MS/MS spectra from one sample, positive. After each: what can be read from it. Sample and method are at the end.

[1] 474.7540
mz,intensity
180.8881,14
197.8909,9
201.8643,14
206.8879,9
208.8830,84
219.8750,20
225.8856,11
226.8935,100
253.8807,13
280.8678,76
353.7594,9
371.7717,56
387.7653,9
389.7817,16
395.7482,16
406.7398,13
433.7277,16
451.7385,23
Likely inorganic or metal-containing ion. tR 801 s.

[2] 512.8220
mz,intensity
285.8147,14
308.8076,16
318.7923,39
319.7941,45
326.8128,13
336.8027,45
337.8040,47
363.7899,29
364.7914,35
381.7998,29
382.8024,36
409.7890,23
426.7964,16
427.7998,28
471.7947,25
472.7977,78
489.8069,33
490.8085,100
Likely inorganic or metal-containing ion. tR 802 s.

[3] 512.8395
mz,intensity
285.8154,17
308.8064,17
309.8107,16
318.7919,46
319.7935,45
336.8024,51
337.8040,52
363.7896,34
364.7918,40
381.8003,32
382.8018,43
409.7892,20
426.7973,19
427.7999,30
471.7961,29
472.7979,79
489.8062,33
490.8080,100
Likely inorganic or metal-containing ion. tR 802 s.

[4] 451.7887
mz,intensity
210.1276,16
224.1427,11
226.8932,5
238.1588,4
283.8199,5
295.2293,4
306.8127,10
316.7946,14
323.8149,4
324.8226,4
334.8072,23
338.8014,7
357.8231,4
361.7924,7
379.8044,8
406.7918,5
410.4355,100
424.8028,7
Likely inorganic or metal-containing ion. tR 803 s.

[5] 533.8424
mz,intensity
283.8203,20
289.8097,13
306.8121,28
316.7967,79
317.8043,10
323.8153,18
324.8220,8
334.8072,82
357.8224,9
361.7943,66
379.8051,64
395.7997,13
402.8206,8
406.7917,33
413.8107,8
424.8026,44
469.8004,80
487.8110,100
Likely inorganic or metal-containing ion. tR 803 s.

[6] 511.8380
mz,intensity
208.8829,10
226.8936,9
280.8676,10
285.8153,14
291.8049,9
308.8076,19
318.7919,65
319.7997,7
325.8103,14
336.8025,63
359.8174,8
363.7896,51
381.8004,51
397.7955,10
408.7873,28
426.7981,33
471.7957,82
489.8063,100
Likely inorganic or metal-containing ion. tR 808 s.

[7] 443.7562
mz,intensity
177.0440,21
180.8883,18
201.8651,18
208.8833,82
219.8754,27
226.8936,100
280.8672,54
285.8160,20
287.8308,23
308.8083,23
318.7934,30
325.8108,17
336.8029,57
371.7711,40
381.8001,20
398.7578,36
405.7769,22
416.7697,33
Likely inorganic or metal-containing ion. tR 808 s.

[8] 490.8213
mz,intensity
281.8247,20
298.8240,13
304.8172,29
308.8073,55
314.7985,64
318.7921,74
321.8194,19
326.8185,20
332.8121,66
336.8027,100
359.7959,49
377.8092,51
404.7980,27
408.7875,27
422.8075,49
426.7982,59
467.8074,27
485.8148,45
Likely inorganic or metal-containing ion. tR 809 s.

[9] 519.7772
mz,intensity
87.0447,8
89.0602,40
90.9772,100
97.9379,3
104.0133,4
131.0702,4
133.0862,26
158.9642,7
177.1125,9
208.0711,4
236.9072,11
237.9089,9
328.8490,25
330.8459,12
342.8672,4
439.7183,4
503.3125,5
No annotation. tR 814 s.

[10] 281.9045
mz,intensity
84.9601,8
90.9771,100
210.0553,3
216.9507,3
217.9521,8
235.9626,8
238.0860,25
Likely inorganic or metal-containing ion. tR 815 s.

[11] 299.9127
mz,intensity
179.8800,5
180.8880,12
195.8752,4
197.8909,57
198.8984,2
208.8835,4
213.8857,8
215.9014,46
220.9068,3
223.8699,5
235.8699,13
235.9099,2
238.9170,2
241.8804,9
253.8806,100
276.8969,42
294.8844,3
Likely inorganic or metal-containing ion. tR 818 s.

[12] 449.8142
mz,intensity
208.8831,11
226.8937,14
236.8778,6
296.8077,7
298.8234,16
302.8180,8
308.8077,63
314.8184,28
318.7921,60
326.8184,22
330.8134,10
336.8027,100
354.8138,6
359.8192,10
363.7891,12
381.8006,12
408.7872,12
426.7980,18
Likely inorganic or metal-containing ion. tR 819 s.

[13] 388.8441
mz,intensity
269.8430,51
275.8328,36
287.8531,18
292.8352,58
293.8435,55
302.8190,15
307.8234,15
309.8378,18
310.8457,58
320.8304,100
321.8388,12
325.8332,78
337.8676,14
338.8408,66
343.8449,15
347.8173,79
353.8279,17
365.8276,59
Likely inorganic or metal-containing ion. tR 819 s.

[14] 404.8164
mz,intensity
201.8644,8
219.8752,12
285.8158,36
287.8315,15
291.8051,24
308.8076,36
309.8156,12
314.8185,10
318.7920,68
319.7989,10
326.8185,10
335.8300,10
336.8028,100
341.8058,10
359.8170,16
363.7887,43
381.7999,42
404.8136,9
Likely inorganic or metal-containing ion. tR 819 s.

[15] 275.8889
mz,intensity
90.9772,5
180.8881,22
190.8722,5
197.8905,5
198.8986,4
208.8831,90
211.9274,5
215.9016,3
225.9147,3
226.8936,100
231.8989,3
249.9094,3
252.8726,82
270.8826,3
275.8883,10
Likely inorganic or metal-containing ion. tR 822 s.

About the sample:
MS platform: Q Exactive
Preparation in this study: PPL solid-phase extracts of seawater, native spray infusion with iron addition, Q Exactive mass spectrometer.
This injection: run type: pooled QC; method: native spray with iron addition, Q Exactive
Study: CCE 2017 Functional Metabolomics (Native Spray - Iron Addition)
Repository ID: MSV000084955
